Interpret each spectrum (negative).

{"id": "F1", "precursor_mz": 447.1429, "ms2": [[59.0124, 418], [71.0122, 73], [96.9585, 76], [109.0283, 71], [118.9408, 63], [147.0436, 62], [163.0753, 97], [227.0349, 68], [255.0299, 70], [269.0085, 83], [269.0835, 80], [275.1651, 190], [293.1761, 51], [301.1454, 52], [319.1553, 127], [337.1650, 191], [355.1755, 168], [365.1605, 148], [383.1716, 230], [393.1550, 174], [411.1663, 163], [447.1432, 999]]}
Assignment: Best ion formula, uncertain: C20H28ClO9-. Energy setting: 27.5.
Assigned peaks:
  227.0349 = C13H7O4-
  275.1651 = C17H23O3-
  293.1761 = C17H25O4-
  301.1454 = C18H21O4-
  319.1553 = C18H23O5-
  337.1650 = C18H25O6-
  355.1755 = C18H27O7- (loss of C2HClO2)
  365.1605 = C19H25O7- (loss of CH3ClO2)
  383.1716 = C19H27O8- (loss of CHClO)
  393.1550 = C20H25O8- (loss of H3ClO)
  411.1663 = C20H27O9- (loss of HCl)
  447.1432 = C20H28ClO9- precursor

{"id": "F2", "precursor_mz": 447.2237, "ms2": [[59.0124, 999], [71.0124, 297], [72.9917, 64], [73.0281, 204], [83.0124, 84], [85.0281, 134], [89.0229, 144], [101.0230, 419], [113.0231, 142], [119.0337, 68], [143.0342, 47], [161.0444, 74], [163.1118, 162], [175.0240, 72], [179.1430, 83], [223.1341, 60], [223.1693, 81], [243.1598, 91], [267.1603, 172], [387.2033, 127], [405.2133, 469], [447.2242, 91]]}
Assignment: Precursor loses C2H2O to 405.2133, C2H4O2 to 387.2033, C6H12O6 to 267.1603. Energy setting: 27.5.

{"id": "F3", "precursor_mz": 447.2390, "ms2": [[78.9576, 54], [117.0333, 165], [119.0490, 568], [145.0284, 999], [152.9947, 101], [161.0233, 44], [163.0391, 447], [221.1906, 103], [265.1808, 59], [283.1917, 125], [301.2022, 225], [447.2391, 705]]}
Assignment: Unknown. Energy setting: 27.5.

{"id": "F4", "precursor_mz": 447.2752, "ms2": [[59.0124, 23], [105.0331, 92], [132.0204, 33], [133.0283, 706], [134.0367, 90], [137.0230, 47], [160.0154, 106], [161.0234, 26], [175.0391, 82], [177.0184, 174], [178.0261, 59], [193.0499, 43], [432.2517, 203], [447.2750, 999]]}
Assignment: C26H39O6-; most likely C26H40O6 as [M-H]-. No structure assigned. Energy setting: 27.5.

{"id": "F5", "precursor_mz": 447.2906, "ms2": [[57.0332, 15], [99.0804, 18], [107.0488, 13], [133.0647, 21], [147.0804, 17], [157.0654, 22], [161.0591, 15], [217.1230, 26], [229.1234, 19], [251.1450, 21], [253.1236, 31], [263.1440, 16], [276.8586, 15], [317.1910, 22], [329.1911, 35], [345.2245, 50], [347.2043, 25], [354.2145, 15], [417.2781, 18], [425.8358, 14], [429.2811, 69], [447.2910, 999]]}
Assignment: Best ion formula, uncertain: C30H39O3-. Energy setting: 27.5.
Assigned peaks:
  157.0654 = C11H9O-
  217.1230 = C14H17O2-
  229.1234 = C15H17O2-
  251.1450 = C18H19O-
  253.1236 = C17H17O2-
  263.1440 = C19H19O-
  317.1910 = C23H25O-
  329.1911 = C24H25O-
  429.2811 = C30H37O2- (loss of H2O)
  447.2910 = C30H39O3- precursor

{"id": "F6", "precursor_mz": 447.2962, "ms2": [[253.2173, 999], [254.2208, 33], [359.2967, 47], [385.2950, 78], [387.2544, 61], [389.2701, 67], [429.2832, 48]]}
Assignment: Best ion formula, uncertain: C23H43O8-. Likely class: Fatty Acyls. Energy setting: 27.5.
Assigned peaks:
  253.2173 = C16H29O2-
Structure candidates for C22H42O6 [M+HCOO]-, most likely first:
  0.30 Span 40, CCCCCCCCCCCCCCCC(=O)OCC(O)C1OCC(O)C1O
  0.70 something else

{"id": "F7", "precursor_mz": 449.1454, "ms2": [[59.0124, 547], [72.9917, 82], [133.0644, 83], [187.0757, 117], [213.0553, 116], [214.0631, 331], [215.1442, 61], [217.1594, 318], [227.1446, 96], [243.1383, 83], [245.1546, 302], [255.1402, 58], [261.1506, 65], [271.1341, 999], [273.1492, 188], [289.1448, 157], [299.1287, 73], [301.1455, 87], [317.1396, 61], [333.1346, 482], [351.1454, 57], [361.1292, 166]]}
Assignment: C22H25O10-; most likely C22H26O10 as [M-H]-. No structure assigned. Energy setting: 27.5.
Assigned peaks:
  187.0757 = C12H11O2-
  213.0553 = C13H9O3-
  214.0631 = C13H10O3-•
  215.1442 = C15H19O-
  217.1594 = C15H21O-
  227.1446 = C16H19O-
  245.1546 = C16H21O2-
  255.1402 = C17H19O2-
  261.1506 = C16H21O3-
  271.1341 = C17H19O3-
  273.1492 = C17H21O3-
  289.1448 = C17H21O4-
  299.1287 = C18H19O4-
  301.1455 = C18H21O4-
  317.1396 = C18H21O5-
  333.1346 = C18H21O6-
  351.1454 = C18H23O7- (loss of C4H2O3)
  361.1292 = C19H21O7- (loss of C3H4O3)
Structure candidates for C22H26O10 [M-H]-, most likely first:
  0.21 CC(=O)OC1C(C(C)(C)C)C23C(OC(=O)C2O)OC24C(=O)OC1C23CC1OC(=O)C(C)C14
  0.14 CC(=O)OC1C2OC(=O)C(C)C2C23OC4OC(=O)C(O)C45C(C(C)(C)C)CC(OC2=O)C135
  0.14 CC(=O)OC1C(=O)OC2OC34C(=O)OC5CC(C(C)(C)C)C21C53CC1OC(=O)C(C)C14O
  0.51 something else

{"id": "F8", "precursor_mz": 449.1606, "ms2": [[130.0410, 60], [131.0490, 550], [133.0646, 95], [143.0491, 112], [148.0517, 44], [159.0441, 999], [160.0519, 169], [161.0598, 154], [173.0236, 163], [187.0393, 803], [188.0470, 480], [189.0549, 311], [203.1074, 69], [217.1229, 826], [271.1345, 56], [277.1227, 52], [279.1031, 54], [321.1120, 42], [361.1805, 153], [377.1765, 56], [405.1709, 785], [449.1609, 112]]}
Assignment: Precursor loses CO2 to 405.1709. By mass alone: 130.0410 C7H4N3-. Energy setting: 27.5.

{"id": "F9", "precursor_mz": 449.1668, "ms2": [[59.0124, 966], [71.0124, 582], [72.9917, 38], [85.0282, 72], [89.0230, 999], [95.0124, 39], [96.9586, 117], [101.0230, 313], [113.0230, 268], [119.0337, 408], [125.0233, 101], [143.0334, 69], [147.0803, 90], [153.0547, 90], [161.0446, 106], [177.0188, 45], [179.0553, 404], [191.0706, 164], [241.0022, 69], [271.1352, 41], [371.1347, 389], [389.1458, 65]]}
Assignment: C19H29O12-; most likely C19H30O12 as [M-H]-. No structure assigned. Energy setting: 27.5.

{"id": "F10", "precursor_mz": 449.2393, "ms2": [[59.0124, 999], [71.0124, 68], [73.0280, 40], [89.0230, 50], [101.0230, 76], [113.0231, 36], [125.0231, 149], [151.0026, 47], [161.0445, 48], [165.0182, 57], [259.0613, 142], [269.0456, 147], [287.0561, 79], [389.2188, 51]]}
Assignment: Best ion formula, uncertain: C21H37O10-. The call may need more than this one scan. Energy setting: 27.5.

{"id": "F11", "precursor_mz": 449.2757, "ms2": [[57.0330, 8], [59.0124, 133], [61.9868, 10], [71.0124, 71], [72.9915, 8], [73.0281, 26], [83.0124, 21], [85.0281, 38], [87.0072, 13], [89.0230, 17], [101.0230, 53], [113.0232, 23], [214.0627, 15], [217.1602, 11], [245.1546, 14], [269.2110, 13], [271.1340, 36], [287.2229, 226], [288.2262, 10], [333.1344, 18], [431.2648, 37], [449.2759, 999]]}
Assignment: Precursor loses H2O to 431.2648, C6H10O5 to 287.2229. Formula candidates: C23H37N4O5- (score 0.42, explains 89%). Energy setting: 27.5.

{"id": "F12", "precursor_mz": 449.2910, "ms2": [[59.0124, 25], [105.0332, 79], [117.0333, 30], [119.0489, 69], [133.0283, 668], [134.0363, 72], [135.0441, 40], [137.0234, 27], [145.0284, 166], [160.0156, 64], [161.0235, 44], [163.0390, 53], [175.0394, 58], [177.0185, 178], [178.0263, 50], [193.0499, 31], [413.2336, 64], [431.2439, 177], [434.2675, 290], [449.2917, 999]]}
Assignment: C26H41O6-; most likely C26H42O6 as [M-H]-. No structure assigned. Energy setting: 27.5.

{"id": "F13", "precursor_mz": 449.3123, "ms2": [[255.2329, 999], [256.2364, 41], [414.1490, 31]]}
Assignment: Best ion formula, uncertain: C23H45O8-. Energy setting: 27.5.
Assigned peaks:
  255.2329 = C16H31O2-

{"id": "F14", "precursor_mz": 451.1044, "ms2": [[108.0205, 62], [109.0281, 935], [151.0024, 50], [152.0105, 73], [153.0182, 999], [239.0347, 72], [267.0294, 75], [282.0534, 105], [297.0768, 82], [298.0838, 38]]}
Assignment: By mass alone: 108.0205 C4H2N3O-. Formula candidates: C25H15N4O5- (score 0.60, explains 85%); C20H18F3N4O3S- (score 0.19, explains 95%). If right, neutral C25H16N4O5, [M-H]-. Energy setting: 27.5.

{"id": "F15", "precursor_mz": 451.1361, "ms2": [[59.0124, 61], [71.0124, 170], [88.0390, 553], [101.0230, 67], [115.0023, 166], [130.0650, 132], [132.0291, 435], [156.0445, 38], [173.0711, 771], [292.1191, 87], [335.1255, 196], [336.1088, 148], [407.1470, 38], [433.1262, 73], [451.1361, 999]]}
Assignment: No annotation. Energy setting: 27.5.

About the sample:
Source given for the study: Ginkgo biloba
Acquired on: Q Exactive
Data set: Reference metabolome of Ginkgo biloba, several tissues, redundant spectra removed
